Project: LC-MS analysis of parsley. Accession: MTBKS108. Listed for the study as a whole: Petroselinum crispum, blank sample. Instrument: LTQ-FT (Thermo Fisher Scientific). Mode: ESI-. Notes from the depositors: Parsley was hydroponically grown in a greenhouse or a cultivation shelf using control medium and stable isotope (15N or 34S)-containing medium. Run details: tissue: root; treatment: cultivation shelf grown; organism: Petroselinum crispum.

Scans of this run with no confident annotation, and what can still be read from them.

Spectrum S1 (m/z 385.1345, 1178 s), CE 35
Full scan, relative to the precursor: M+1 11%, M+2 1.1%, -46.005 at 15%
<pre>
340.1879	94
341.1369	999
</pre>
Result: Best ion formula, uncertain: C14H25O12-. Another ion of the same compound would help confirm this. Much of the strong signal is not assigned to this ion.

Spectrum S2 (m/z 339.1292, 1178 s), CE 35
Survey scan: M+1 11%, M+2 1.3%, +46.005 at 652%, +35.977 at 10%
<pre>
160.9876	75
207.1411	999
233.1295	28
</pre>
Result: Ion formula C13H23O10-; adduct and structure open. This scan alone may not settle the call. Much of the strong signal is not assigned to this ion.

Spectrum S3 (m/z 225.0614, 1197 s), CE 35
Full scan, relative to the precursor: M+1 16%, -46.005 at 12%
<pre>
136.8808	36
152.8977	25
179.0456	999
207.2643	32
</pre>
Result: Ion formula C7H13O8-; adduct and structure open. This scan alone may not settle the call. Much of the strong signal is not assigned to this ion.

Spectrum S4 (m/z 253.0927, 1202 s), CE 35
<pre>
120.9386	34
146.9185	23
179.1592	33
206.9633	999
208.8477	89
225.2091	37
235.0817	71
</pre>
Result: Best ion formula, uncertain: C9H17O8-. Much of the strong signal is not assigned to this ion.

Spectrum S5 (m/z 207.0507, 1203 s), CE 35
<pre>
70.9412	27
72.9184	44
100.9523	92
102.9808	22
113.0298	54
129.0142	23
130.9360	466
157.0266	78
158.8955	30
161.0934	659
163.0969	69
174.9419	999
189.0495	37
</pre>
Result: Best ion formula, uncertain: C7H11O7-. Much of the strong signal is not assigned to this ion. The spectrum may be mixed.

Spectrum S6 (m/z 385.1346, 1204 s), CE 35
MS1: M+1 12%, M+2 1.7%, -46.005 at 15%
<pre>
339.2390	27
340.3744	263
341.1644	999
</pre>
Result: Best ion formula, uncertain: C14H25O12-. This scan alone may not settle the call. Much of the strong signal is not assigned to this ion.

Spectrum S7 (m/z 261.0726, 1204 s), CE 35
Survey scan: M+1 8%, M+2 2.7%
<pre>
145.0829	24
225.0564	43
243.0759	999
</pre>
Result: Ion formula C9H13N2O7-; adduct and structure open. This scan alone may not settle the call. Much of the strong signal is not assigned to this ion.

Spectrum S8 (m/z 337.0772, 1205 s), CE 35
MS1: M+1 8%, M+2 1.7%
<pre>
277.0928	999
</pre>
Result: [M-H]- of C12H18O11; a weak lead is ascorbyl glucoside, O=C1OC(C(O)CO)C(O)=C1OC1OC(CO)C(O)C(O)C1O or something close to it. This scan alone may not settle the call.
Structure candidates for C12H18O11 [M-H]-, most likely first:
ascorbyl glucoside, O=C1OC(C(O)CO)C(O)=C1OC1OC(CO)C(O)C(O)C1O (0.60)
O=C1OC(C(O)CO)C(=O)C1OC1OC(CO)C(O)C(O)C1O (0.03)
none of these (0.37)

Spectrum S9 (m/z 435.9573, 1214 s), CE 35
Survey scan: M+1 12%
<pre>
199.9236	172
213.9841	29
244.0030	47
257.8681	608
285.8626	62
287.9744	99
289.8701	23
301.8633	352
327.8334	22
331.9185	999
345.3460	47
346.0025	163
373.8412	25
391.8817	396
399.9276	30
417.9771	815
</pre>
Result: Reads as inorganic or metal-containing ion.

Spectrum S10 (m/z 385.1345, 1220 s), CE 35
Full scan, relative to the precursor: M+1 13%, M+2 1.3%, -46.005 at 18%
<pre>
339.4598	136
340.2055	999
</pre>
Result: Best ion formula, uncertain: C14H25O12-. This scan alone may not settle the call. Much of the strong signal is not assigned to this ion.

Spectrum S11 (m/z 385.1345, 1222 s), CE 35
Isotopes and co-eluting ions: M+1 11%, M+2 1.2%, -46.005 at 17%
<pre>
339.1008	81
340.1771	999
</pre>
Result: Ion formula C14H25O12-; adduct and structure open. Another ion of the same compound would help confirm this. Much of the strong signal is not assigned to this ion.

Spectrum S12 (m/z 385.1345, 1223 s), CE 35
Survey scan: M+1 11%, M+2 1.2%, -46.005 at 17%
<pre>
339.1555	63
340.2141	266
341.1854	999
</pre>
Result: Ion formula C14H25O12-; adduct and structure open. Another ion of the same compound would help confirm this. Much of the strong signal is not assigned to this ion.

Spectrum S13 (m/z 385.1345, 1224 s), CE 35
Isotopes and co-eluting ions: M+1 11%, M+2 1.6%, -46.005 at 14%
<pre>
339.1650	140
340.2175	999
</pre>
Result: Ion formula C14H25O12-; adduct and structure open. Another ion of the same compound would help confirm this. Much of the strong signal is not assigned to this ion.

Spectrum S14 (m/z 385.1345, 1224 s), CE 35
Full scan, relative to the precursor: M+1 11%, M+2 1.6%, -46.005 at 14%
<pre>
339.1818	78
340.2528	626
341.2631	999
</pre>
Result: Ion formula C14H25O12-; adduct and structure open. Another ion of the same compound would help confirm this. Much of the strong signal is not assigned to this ion.

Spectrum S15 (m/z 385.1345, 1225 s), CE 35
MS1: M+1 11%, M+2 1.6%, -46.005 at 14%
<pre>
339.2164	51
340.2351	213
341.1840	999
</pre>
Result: Ion formula C14H25O12-; adduct and structure open. Another ion of the same compound would help confirm this. Much of the strong signal is not assigned to this ion.

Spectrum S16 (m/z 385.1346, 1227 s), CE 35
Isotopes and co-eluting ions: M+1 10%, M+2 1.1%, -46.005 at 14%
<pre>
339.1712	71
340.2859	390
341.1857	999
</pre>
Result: Ion formula C14H25O12-; adduct and structure open. Another ion of the same compound would help confirm this. Much of the strong signal is not assigned to this ion.

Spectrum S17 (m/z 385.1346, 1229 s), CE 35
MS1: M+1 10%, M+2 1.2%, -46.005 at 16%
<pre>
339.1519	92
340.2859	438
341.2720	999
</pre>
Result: Ion formula C14H25O12-; adduct and structure open. Another ion of the same compound would help confirm this. Much of the strong signal is not assigned to this ion.

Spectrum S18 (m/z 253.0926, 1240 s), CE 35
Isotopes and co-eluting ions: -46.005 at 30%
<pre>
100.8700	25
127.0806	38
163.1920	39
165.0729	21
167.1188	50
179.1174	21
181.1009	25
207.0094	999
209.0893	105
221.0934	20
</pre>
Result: Best ion formula, uncertain: C9H17O8-. This scan alone may not settle the call. Much of the strong signal is not assigned to this ion.

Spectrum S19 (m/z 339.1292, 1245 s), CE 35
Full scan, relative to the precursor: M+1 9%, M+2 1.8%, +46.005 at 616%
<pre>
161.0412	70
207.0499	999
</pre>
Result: Ion formula C13H23O10-; adduct and structure open. This scan alone may not settle the call.
